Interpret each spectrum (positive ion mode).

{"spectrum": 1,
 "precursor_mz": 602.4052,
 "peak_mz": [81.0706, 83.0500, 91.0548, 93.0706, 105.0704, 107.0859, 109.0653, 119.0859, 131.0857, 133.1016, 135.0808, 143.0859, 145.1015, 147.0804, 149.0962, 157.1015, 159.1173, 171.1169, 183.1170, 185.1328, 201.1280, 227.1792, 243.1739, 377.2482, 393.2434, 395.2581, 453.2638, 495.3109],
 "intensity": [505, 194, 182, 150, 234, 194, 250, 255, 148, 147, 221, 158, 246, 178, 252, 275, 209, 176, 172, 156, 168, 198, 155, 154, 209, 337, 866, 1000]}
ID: By mass alone: 171.1169 C13H15+, 159.1173 C12H15+, 157.1015 C12H13+, 149.0962 C10H13O+, 147.0804 C10H11O+, 145.1015 C11H13+, 143.0859 C11H11+, 135.0808 C9H11O+, 133.1016 C10H13+, 131.0857 C10H11+, 119.0859 C9H11+, 109.0653 C7H9O+, 107.0859 C8H11+, 105.0704 C8H9+, 93.0706 C7H9+, 91.0548 C7H7+, 81.0706 C6H9+. Possible markers: 91.0548 (benzyl or tropylium). CE 27.5.

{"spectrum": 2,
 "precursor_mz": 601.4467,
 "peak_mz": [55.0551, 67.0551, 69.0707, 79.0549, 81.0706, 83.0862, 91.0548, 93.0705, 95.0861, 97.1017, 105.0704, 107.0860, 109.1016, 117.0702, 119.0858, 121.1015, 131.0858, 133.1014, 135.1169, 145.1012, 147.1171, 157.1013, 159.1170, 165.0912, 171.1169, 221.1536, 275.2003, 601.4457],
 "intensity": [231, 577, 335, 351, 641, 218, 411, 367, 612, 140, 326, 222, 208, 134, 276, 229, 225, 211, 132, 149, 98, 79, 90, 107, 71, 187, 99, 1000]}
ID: By mass alone: 171.1169 C13H15+, 159.1170 C12H15+, 157.1013 C12H13+, 147.1171 C11H15+, 145.1012 C11H13+, 135.1169 C10H15+, 133.1014 C10H13+, 131.0858 C10H11+, 121.1015 C9H13+, 119.0858 C9H11+, 117.0702 C9H9+, 109.1016 C8H13+, 107.0860 C8H11+, 105.0704 C8H9+, 97.1017 C7H13+, 95.0861 C7H11+, 93.0705 C7H9+, 91.0548 C7H7+, 83.0862 C6H11+, 81.0706 C6H9+, 79.0549 C6H7+. Possible markers: 91.0548 (benzyl or tropylium). CE 27.5.

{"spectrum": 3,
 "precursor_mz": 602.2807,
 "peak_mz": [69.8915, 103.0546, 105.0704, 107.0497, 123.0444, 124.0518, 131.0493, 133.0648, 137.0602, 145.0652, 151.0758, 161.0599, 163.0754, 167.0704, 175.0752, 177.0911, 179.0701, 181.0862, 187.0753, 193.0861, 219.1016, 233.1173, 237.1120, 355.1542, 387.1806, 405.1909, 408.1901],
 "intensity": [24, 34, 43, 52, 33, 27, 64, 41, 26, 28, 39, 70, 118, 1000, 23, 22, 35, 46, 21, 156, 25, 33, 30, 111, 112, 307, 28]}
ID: [M+NH4]+ of C28H40O13; a weak lead is COc1cc(CC(CO)C(COC2OC(CO)C(O)C(O)C2O)Cc2cc(OC)c(O)c(OC)c2)cc(OC)c1O or something close to it. Likely class: Lignan glycosides. CE 27.5.
Fragment ions: m/z 405.1909 C22H29O7+; m/z 193.0861 C11H13O3+; m/z 181.0862 C10H13O3+; m/z 167.0704 C9H11O3+; m/z 163.0754 C10H11O2+; m/z 161.0599 C10H9O2+; m/z 133.0648 C9H9O+; m/z 131.0493 C9H7O+; m/z 107.0497 C7H7O+; m/z 105.0704 C8H9+
Ranked candidates for C28H40O13 [M+NH4]+: 0.23 COc1cc(CC(CO)C(COC2OC(CO)C(O)C(O)C2O)Cc2cc(OC)c(O)c(OC)c2)cc(OC)c1O; 0.04 COCC(Cc1cc(OC)c(O)c(OC)c1)C(COC1OC(CO)C(O)C(O)C1O)Cc1cc(O)c(O)c(OC)c1; 0.03 COc1cc(CC(CO)C(CO)Cc2cc(OC)c(OC3OC(CO)C(O)C(O)C3O)c(OC)c2)cc(OC)c1O; 0.70 other

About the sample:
Study organism: Melia azedarach
MS platform: Q Exactive
Study: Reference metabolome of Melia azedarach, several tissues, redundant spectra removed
